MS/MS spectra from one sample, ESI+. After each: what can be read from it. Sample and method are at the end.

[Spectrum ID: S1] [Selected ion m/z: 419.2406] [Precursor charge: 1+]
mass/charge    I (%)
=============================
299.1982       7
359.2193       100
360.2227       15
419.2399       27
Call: Best ion formula, uncertain: C22H36NaO6+. Confidence 0.51. Eluted at 396 s.
Peaks: 299.1982 = C18H28NaO2+; 359.2193 = C20H32NaO4+; 419.2399 = precursor

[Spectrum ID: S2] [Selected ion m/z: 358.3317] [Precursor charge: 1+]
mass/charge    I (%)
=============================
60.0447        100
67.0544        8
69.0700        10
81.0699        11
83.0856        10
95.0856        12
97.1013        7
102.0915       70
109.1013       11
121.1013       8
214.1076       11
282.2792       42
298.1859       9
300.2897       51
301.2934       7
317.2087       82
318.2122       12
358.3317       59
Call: C21H44NO3+; most likely C21H43NO3 as [M+H]+. No structure assigned. A better scan would help confirm this. Confidence 0.79. Eluted at 402 s.
Peaks: 60.0447 = C2H6NO+; 67.0544 = C5H7+; 69.0700 = C5H9+; 81.0699 = C6H9+; 83.0856 = C6H11+; 95.0856 = C7H11+; 97.1013 = C7H13+; 102.0915 = C5H12NO+; 109.1013 = C8H13+; 282.2792 = C18H36NO+; 300.2897 = C18H38NO2+; 358.3317 = precursor

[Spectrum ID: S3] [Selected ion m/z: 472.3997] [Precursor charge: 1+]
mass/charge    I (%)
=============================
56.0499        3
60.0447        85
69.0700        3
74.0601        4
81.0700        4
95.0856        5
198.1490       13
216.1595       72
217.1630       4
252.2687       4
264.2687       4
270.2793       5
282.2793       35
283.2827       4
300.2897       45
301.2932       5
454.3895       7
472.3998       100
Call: Tentatively the lipid Cer 27:1;O4 (C27H53NO5, [M+H]+). Confidence 0.68. Eluted at 400 s.
Peaks: 56.0499 = C3H6N+; 60.0447 = C2H6NO+; 74.0601 = C3H8NO+; 81.0700 = C6H9+; 95.0856 = C7H11+; 198.1490 = C11H20NO2+; 216.1595 = C11H22NO3+; 252.2687 = C17H34N+; 264.2687 = C18H34N+; 270.2793 = C17H36NO+; 282.2793 = C18H36NO+; 300.2897 = C18H38NO2+; 454.3895 = C27H52NO4+; 472.3998 = precursor

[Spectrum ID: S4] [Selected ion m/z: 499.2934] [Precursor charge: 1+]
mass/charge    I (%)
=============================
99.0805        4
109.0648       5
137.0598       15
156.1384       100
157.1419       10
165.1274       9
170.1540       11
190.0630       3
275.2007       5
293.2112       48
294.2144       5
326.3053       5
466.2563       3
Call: Small ions: 170.1540 C10H20NO+, 165.1274 C11H17O+, 156.1384 C9H18NO+, 137.0598 C8H9O2+. Eluted at 405 s.

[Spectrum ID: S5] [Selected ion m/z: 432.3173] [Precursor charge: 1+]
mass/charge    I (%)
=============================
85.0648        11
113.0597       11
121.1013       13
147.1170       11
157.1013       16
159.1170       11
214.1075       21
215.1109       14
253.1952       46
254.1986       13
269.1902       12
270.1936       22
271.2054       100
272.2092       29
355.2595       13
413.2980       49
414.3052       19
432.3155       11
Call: Small ions: 159.1170 C12H15+, 157.1013 C12H13+, 147.1170 C11H15+, 113.0597 C6H9O2+, 85.0648 C5H9O+. Eluted at 399 s.

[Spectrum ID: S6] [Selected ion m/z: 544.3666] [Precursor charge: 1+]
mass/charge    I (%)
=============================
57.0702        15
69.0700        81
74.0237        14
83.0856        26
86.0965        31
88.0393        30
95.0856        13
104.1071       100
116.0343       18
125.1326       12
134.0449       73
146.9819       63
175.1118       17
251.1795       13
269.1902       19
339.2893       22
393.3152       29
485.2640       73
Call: Small ions: 125.1326 C9H17+, 116.0343 C4H6NO3+, 104.1071 C5H14NO+, 95.0856 C7H11+, 88.0393 C3H6NO2+, 86.0965 C5H12N+, 83.0856 C6H11+, 74.0237 C2H4NO2+, 69.0700 C5H9+, 57.0702 C4H9+. Eluted at 396 s.

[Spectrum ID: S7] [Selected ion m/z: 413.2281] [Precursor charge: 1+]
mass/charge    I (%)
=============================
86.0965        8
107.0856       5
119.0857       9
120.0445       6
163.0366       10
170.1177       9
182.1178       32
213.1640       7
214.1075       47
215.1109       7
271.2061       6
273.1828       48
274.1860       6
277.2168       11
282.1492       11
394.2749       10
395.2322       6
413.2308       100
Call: Small ions: 170.1177 C9H16NO2+, 119.0857 C9H11+, 107.0856 C8H11+, 86.0965 C5H12N+. Eluted at 404 s.

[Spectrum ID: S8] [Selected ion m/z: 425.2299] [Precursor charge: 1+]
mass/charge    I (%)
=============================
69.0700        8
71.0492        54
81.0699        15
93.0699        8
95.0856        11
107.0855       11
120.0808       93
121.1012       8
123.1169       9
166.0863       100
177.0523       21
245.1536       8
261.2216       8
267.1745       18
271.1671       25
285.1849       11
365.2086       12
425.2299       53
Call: Losses from the precursor: C2H4O2 to 365.2086. Small ions: 123.1169 C9H15+, 120.0808 C8H10N+, 107.0855 C8H11+, 95.0856 C7H11+, 93.0699 C7H9+, 81.0699 C6H9+, 71.0492 C4H7O+, 69.0700 C5H9+. Eluted at 403 s.

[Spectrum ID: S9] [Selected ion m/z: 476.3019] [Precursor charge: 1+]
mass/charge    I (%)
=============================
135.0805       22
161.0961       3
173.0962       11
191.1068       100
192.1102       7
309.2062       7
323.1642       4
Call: Likely CCCCOCCOCC(O)COc1ccc(C(C)(C)c2ccc(OCC3CO3)cc2)cc1 (C27H38O6, [M+NH4]+). Class: Benzene and substituted derivatives. Confidence 0.78. Eluted at 401 s.
Peaks: 135.0805 = C9H11O+; 173.0962 = C12H13O+; 191.1068 = C12H15O2+; 309.2062 = C18H29O4+
Candidates for C27H38O6 [M+NH4]+, with the chance of each: 0.78 CCCCOCCOCC(O)COc1ccc(C(C)(C)c2ccc(OCC3CO3)cc2)cc1; 0.22 not listed

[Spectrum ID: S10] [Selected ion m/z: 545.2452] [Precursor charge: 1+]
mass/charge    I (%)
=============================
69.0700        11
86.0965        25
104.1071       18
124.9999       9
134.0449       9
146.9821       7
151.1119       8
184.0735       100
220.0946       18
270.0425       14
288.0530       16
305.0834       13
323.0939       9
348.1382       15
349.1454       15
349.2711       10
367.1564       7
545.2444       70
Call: Small ions: 151.1119 C10H15O+, 104.1071 C5H14NO+, 86.0965 C5H12N+, 69.0700 C5H9+. Eluted at 401 s.

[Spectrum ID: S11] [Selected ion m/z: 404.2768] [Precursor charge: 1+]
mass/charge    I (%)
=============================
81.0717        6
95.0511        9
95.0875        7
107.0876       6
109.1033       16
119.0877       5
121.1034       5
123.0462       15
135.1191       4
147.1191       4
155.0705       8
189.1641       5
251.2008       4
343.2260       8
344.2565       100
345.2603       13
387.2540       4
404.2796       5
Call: Best ion formula, uncertain: C22H39NNaO4+. This ion alone may not settle the call. Confidence 0.88. Eluted at 402 s.
Peaks: 155.0705 = C8H11O3+; 189.1641 = C14H21+; 344.2565 = C20H35NNaO2+; 404.2796 = precursor

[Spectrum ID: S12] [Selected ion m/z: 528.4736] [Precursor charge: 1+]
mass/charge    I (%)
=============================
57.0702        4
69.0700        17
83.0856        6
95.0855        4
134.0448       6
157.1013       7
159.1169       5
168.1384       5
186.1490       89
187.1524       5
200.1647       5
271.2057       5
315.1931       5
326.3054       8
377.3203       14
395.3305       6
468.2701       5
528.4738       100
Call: Best ion formula, uncertain: C30H62N3O4+. Confidence 0.56. Eluted at 403 s.
Peaks: 57.0702 = C4H9+; 69.0700 = C5H9+; 83.0856 = C6H11+; 95.0855 = C7H11+; 134.0448 = C4H8NO4+; 157.1013 = C12H13+; 159.1169 = C12H15+; 168.1384 = C10H18NO+; 186.1490 = C10H20NO2+; 200.1647 = C11H22NO2+; 271.2057 = C19H27O+; 326.3054 = C20H40NO2+; 528.4738 = precursor

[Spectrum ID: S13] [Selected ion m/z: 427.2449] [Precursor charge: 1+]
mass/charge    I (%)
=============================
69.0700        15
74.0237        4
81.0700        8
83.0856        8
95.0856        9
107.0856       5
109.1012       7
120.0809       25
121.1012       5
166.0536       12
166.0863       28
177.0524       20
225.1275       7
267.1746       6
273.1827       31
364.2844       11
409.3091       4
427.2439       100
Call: Small ions: 120.0809 C8H10N+, 109.1012 C8H13+, 107.0856 C8H11+, 95.0856 C7H11+, 83.0856 C6H11+, 81.0700 C6H9+, 74.0237 C2H4NO2+, 69.0700 C5H9+. Eluted at 406 s.

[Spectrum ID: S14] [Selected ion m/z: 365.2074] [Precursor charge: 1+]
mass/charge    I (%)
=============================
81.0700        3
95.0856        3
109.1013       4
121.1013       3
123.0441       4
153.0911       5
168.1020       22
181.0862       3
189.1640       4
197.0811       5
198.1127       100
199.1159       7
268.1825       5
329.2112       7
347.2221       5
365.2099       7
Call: Best ion formula, uncertain: C22H30NaO3+. This ion alone may not settle the call. Some main peaks are unassigned, so the spectrum may be mixed. Eluted at 405 s.

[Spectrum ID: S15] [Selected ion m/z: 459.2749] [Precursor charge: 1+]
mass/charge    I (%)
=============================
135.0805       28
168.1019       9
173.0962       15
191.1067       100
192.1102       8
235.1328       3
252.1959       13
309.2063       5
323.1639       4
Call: [M+H]+ of C27H38O6; best candidate, uncertain: CCCCOCCOCC(O)COc1ccc(C(C)(C)c2ccc(OCC3CO3)cc2)cc1. Class: Benzene and substituted derivatives. Confidence 0.70. Eluted at 402 s.
Peaks: 135.0805 = C9H11O+; 173.0962 = C12H13O+; 191.1067 = C12H15O2+; 309.2063 = C18H29O4+
Candidates for C27H38O6 [M+H]+, with the chance of each: 0.70 CCCCOCCOCC(O)COc1ccc(C(C)(C)c2ccc(OCC3CO3)cc2)cc1; 0.30 not listed

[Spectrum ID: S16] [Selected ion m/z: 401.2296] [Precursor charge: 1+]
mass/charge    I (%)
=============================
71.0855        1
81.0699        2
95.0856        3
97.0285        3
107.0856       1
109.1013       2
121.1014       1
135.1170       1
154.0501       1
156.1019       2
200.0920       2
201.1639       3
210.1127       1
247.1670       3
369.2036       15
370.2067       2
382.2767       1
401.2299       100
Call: Best ion formula, uncertain: C22H34NaO5+. Confidence 0.83. Eluted at 407 s.
Peaks: 71.0855 = C5H11+; 81.0699 = C6H9+; 95.0856 = C7H11+; 97.0285 = C5H5O2+; 107.0856 = C8H11+; 109.1013 = C8H13+; 135.1170 = C10H15+; 201.1639 = C15H21+; 247.1670 = C14H24NaO2+; 369.2036 = C21H30NaO4+; 401.2299 = precursor

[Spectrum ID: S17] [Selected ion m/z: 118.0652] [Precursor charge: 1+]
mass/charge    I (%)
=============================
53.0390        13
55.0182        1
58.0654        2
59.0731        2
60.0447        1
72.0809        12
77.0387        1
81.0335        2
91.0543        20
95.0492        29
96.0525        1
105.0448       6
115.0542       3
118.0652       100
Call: Composition C8H8N+; not identified further. Eluted at 405 s.

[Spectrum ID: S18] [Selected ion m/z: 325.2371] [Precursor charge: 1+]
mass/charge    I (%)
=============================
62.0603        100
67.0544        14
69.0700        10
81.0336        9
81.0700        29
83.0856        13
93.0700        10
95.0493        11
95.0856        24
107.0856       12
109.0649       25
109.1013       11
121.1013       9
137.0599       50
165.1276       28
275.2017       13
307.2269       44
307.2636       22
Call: C19H33O4+; most likely C19H32O4 as [M+H]+. No structure assigned. Confidence 0.92. Eluted at 402 s.
Peaks: 67.0544 = C5H7+; 69.0700 = C5H9+; 81.0336 = C5H5O+; 81.0700 = C6H9+; 83.0856 = C6H11+; 93.0700 = C7H9+; 95.0493 = C6H7O+; 95.0856 = C7H11+; 107.0856 = C8H11+; 109.0649 = C7H9O+; 109.1013 = C8H13+; 137.0599 = C8H9O2+; 165.1276 = C11H17O+; 275.2017 = C18H27O2+; 307.2269 = C19H31O3+

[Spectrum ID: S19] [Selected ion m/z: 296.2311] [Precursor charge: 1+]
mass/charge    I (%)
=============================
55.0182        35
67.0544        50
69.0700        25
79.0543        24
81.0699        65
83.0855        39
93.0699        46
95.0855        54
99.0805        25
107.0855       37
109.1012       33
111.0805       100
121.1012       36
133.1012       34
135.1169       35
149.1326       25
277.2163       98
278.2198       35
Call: Composition C18H31O3+; not identified further. The selected precursor is its M+1 isotope peak. Confidence 0.91. Eluted at 397 s.

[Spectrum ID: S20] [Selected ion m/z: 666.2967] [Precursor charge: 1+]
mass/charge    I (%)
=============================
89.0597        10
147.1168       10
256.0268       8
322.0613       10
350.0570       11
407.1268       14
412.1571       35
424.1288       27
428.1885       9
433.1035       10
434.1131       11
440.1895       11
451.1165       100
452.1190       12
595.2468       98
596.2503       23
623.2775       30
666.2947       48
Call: Small ions: 147.1168 C11H15+, 89.0597 C4H9O2+. Eluted at 398 s.

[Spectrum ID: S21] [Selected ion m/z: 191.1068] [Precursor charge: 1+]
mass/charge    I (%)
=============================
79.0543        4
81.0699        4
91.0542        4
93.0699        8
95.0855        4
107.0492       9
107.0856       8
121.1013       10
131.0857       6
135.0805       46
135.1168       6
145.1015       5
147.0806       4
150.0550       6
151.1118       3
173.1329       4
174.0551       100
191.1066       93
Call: Composition C12H15O2+; not identified further. Eluted at 404 s.

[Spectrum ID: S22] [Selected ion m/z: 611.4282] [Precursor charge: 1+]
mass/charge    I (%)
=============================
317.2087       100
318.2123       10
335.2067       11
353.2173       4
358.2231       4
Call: Tentatively the lipid FA 18:3;O (C18H30O3, [2M+Na]+). This ion alone may not settle the call. Confidence 0.51. Eluted at 406 s.
Peaks: 317.2087 = C18H30NaO3+

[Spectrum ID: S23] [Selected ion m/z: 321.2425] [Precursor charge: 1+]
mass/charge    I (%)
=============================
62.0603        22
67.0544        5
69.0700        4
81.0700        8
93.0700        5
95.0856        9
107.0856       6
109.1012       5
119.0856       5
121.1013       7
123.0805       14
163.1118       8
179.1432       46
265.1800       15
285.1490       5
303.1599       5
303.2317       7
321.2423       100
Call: Tentatively the lipid FA 20:4;O (C20H32O3, [M+H]+). Confidence 0.51. Eluted at 396 s.
Peaks: 67.0544 = C5H7+; 69.0700 = C5H9+; 81.0700 = C6H9+; 93.0700 = C7H9+; 95.0856 = C7H11+; 107.0856 = C8H11+; 109.1012 = C8H13+; 119.0856 = C9H11+; 123.0805 = C8H11O+; 163.1118 = C11H15O+; 179.1432 = C12H19O+; 265.1800 = C16H25O3+; 303.2317 = C20H31O2+; 321.2423 = precursor

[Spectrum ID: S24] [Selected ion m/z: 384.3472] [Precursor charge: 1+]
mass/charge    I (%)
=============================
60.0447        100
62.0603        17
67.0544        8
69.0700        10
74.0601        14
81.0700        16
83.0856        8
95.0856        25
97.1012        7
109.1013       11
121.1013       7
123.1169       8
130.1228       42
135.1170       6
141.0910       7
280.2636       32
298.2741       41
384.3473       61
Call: Tentatively the lipid Cer 23:1;O2 (C23H45NO3, [M+H]+). Confidence 0.53. Eluted at 407 s.
Peaks: 60.0447 = C2H6NO+; 62.0603 = C2H8NO+; 67.0544 = C5H7+; 69.0700 = C5H9+; 74.0601 = C3H8NO+; 81.0700 = C6H9+; 83.0856 = C6H11+; 95.0856 = C7H11+; 97.1012 = C7H13+; 109.1013 = C8H13+; 123.1169 = C9H15+; 130.1228 = C7H16NO+; 135.1170 = C10H15+; 141.0910 = C8H13O2+; 280.2636 = C18H34NO+; 298.2741 = C18H36NO2+; 384.3473 = precursor

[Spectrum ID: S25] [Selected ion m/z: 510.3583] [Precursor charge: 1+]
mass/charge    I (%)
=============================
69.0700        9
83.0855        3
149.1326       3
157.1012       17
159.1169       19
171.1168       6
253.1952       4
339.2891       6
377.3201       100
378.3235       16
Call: Best ion formula, uncertain: C32H48NO4+. Confidence 0.88. Eluted at 403 s.
Peaks: 69.0700 = C5H9+; 157.1012 = C12H13+; 159.1169 = C12H15+; 171.1168 = C13H15+; 339.2891 = C21H39O3+; 377.3201 = C28H41+

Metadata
Sample origin: Alternaria
Mass spectrometer: Q Exactive
Extract: ethyl acetate
Method: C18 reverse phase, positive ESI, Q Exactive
Time: 3 weeks
Material: fungal culture extract
Dataset: Chemical and Genetic Fungal Diversity
